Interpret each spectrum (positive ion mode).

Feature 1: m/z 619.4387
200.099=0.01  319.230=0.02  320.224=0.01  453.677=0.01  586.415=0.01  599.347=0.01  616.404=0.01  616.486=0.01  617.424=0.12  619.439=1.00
Tentative composition C31H64NaO10+. This ion alone may not settle the call. tR 6.4 min.

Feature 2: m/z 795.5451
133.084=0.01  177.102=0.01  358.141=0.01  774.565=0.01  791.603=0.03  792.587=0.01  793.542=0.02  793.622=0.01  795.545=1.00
Tentative composition C39H80NaO14+. This ion alone may not settle the call. tR 6.4 min.

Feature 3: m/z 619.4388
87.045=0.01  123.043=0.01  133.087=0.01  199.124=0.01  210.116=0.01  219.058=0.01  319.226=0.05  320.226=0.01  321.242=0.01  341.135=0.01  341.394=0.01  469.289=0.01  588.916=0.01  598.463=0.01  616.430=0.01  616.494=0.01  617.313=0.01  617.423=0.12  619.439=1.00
Tentative composition C31H64NaO10+. This ion alone may not settle the call. tR 6.4 min.

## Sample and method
Source: Homo sapiens
Mass spectrometer: maXis
Study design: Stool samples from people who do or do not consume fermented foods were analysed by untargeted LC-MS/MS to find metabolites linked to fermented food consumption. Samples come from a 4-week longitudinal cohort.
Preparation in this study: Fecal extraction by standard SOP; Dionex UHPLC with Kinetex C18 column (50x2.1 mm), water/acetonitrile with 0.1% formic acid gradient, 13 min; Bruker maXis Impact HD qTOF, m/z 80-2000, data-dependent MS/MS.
This injection: material: feces
Study: Danone fermentation study
